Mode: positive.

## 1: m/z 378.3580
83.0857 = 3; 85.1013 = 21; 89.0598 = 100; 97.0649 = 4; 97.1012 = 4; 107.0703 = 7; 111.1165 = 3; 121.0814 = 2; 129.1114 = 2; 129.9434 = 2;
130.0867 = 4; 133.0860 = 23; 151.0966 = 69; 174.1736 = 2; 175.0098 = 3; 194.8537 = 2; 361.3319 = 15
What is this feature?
Precursor loses NH3 to 361.3319. [M+NH4]+ of C21H44O4; a weak lead is 2-[2-(2-pentadecoxyethoxy)ethoxy]ethanol, CCCCCCCCCCCCCCCOCCOCCOCCO or something close to it. Class: Organooxygen compounds. (p = 0.66). It comes off at 699 s.
Possible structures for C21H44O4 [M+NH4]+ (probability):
- 2-[2-(2-pentadecoxyethoxy)ethoxy]ethanol, CCCCCCCCCCCCCCCOCCOCCOCCO: 66%
- not listed: 34%

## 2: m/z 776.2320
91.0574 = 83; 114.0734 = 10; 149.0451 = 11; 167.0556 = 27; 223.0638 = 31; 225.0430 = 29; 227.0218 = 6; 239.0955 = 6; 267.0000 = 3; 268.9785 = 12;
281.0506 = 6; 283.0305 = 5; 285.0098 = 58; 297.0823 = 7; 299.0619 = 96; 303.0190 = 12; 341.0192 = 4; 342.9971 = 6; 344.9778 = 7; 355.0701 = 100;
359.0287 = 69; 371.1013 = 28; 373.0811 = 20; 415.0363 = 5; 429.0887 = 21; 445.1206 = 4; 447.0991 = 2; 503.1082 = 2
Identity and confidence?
Reads as siloxane background ion. (p = 0.95). It comes off at 758 s.

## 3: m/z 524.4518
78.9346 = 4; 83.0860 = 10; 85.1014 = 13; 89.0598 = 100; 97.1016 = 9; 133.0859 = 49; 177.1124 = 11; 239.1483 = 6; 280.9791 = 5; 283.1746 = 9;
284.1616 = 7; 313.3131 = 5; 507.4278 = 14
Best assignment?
[M+NH4]+ of C28H58O7; a weak lead is CCCCCCCCCCCCCCCCOCCOCCOCCOCCOCCOCCO or something close to it. Class: Organooxygen compounds. (p = 0.56). It comes off at 714 s.
Possible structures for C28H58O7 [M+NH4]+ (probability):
- CCCCCCCCCCCCCCCCOCCOCCOCCOCCOCCOCCO: 56%
- not listed: 44%

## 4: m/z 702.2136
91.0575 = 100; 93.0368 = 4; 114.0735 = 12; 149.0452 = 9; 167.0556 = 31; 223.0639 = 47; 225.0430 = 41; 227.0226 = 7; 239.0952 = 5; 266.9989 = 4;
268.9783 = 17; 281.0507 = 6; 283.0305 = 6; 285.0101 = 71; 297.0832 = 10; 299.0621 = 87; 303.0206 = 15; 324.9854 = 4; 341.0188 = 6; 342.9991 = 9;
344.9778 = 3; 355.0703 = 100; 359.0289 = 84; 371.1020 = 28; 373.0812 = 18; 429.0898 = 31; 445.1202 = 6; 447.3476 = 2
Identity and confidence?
Reads as siloxane background ion. (p = 0.95). It comes off at 717 s.

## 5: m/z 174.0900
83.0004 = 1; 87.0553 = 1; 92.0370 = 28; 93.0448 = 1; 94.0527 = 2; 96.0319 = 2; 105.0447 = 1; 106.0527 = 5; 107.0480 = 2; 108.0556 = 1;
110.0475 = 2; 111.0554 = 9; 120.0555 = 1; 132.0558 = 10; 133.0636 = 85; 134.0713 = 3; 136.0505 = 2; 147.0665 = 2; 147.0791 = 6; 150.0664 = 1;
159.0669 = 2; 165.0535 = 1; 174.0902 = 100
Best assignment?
Low-mass fragments fit 132.0558 C7H6N3+. It comes off at 717 s.

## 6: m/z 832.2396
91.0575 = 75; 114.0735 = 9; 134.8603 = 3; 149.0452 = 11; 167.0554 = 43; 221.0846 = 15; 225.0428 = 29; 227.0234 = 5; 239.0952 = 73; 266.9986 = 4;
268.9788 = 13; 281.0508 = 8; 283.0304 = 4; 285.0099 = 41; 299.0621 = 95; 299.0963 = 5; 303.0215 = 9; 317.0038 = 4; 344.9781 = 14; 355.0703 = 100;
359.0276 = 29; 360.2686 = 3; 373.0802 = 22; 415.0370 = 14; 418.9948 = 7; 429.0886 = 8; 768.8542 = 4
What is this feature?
Reads as siloxane background ion. (p = 0.95). It comes off at 726 s.

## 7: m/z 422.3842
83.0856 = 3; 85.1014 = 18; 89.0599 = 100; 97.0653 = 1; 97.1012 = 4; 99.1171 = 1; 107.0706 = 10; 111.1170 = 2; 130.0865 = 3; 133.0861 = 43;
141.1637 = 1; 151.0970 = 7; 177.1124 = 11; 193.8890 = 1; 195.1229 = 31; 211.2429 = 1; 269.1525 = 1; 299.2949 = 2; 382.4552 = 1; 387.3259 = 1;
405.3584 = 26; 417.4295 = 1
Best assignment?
Precursor loses NH3 to 405.3584. [M+NH4]+ of C23H48O5; a weak lead is 2-[2-[2-(2-pentadecoxyethoxy)ethoxy]ethoxy]ethanol, CCCCCCCCCCCCCCCOCCOCCOCCOCCO or something close to it. Class: Organooxygen compounds. (p = 0.52). It comes off at 697 s.
Possible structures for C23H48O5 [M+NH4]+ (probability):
- 2-[2-[2-(2-pentadecoxyethoxy)ethoxy]ethoxy]ethanol, CCCCCCCCCCCCCCCOCCOCCOCCOCCO: 52%
- not listed: 48%

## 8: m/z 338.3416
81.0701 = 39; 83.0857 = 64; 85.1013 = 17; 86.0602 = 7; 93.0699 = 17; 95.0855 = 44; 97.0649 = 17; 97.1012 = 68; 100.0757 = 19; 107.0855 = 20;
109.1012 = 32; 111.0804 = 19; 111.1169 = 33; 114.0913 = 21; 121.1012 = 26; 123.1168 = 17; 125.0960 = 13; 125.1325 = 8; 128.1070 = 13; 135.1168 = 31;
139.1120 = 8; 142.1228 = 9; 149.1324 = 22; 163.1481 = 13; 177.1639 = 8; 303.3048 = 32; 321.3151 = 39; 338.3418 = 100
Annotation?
Precursor loses NH3 to 321.3151, H2O + NH3 to 303.3048. Assigned ions: 97.1012 C7H13+, 95.0855 C7H11+, 83.0857 C6H11+. Ion C22H44NO+, likely [M+H]+ of C22H43NO; structure open. (p = 0.98). It comes off at 747 s.

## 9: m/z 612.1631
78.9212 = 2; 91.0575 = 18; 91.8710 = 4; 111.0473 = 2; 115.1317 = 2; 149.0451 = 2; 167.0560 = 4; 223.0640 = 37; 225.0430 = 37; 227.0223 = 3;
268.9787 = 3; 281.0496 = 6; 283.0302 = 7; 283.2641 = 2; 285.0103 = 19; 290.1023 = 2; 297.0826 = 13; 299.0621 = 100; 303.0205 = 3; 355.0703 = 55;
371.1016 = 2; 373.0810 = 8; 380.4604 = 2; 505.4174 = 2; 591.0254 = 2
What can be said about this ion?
Reads as siloxane background ion. (p = 0.95). It comes off at 745 s.

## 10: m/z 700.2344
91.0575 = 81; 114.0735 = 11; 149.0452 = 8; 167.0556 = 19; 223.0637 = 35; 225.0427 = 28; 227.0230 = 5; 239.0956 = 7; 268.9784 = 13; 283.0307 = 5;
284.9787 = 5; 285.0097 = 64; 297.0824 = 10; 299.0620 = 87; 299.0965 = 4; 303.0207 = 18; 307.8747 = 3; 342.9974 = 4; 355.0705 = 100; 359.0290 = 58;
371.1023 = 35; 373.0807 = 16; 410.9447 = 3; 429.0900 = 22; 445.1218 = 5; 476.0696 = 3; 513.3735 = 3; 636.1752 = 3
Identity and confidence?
Reads as siloxane background ion. (p = 0.95). It comes off at 761 s.

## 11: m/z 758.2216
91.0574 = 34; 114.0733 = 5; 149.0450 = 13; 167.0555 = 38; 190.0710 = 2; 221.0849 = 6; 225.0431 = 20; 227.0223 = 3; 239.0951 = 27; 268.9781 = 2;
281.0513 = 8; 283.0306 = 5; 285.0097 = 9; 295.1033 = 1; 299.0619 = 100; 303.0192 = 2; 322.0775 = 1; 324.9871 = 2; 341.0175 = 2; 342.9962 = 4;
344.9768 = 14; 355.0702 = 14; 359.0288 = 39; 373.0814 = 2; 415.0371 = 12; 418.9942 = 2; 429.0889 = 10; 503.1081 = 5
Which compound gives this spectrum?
Reads as siloxane background ion. (p = 0.95). It comes off at 743 s.

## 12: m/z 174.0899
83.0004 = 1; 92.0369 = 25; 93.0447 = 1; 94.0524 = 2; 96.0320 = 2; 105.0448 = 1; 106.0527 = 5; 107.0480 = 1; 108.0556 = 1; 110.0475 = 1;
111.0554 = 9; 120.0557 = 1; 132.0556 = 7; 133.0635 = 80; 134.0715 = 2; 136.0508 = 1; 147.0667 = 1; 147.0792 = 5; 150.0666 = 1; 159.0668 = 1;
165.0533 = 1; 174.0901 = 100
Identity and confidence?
Low-mass fragments fit 132.0556 C7H6N3+. It comes off at 757 s.

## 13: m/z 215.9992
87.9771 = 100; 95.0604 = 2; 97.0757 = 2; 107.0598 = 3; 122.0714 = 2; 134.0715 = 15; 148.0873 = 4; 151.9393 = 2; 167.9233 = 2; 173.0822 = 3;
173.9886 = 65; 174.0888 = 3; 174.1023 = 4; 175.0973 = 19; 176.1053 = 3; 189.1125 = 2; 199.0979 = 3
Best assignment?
Precursor loses C2H2O to 173.9886. It comes off at 763 s.

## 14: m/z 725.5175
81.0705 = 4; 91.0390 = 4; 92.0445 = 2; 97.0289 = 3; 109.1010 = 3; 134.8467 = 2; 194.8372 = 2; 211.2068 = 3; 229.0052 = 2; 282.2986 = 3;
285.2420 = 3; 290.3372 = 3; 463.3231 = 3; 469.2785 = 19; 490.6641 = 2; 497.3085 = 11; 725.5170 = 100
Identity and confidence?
Low-mass fragments fit 109.1010 C8H13+, 97.0289 C5H5O2+, 91.0390 C3H7O3+. Candidate ion formulas, none certain: C39H74NaO10+ (48% of fragment height). It comes off at 768 s.

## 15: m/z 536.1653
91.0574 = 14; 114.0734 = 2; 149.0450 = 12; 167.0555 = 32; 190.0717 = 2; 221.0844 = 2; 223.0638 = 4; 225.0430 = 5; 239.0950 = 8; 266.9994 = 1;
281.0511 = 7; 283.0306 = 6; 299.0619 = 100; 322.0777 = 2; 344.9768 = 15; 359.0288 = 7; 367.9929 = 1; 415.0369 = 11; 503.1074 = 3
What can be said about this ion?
Reads as siloxane background ion. (p = 0.95). It comes off at 721 s.

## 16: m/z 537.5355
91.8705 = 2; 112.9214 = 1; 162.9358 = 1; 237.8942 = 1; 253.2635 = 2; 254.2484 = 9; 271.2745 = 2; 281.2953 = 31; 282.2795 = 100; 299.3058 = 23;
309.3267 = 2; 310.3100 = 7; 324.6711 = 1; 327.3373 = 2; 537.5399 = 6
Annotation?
[M+H]+ of C34H68N2O2; a weak lead is N-[2-(hexadecanoylamino)ethyl]hexadecanamide, CCCCCCCCCCCCCCCC(=O)NCCNC(=O)CCCCCCCCCCCCCCC or something close to it. (p = 0.57). It comes off at 703 s.
Possible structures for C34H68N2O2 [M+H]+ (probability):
- N-[2-(hexadecanoylamino)ethyl]hexadecanamide, CCCCCCCCCCCCCCCC(=O)NCCNC(=O)CCCCCCCCCCCCCCC: 57%
- CCCCCCCCCCCCCCCCCC(=O)NCCNC(=O)CCCCCCCCCCCCC (in silico): 4%
- not listed: 39%

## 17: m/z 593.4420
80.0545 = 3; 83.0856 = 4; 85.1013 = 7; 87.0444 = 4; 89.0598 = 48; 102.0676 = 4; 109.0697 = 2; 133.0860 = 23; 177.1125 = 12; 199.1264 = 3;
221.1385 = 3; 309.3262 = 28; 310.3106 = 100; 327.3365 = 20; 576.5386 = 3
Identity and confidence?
Low-mass fragments fit 133.0860 C6H13O3+, 89.0598 C4H9O2+, 85.1013 C6H13+. It comes off at 744 s.

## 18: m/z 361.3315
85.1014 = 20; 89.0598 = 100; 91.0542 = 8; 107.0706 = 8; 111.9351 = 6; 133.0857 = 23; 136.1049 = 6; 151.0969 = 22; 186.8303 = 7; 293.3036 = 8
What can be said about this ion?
Main product ions: 151.0969 C6H15O4+, 85.1014 C6H13+. Likely 2-[2-(2-pentadecoxyethoxy)ethoxy]ethanol, CCCCCCCCCCCCCCCOCCOCCOCCO or a close isomer (C21H44O4, [M+H]+). Class: Organooxygen compounds. (p = 0.73). It comes off at 699 s.
Possible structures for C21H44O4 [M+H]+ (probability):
- 2-[2-(2-pentadecoxyethoxy)ethoxy]ethanol, CCCCCCCCCCCCCCCOCCOCCOCCO: 73%
- not listed: 27%

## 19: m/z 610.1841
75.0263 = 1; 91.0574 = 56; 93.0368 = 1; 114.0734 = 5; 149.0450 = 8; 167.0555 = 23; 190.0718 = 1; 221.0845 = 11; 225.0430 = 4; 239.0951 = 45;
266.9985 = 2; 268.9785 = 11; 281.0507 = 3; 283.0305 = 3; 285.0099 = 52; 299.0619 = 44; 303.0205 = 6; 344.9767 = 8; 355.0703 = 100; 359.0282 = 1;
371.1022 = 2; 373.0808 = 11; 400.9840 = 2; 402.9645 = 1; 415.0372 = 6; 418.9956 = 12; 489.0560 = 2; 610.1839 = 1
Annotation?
Reads as siloxane background ion. (p = 0.95). It comes off at 724 s.

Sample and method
Source given for the study: environmental samples
MS platform: Q Exactive
Study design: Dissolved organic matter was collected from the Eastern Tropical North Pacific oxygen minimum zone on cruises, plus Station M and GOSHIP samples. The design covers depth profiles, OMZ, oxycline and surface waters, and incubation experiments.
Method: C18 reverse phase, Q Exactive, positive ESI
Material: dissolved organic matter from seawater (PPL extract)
Extract: solid phase extraction (PPL), methanol
Data set: Lab ETNP 2017 and 2018
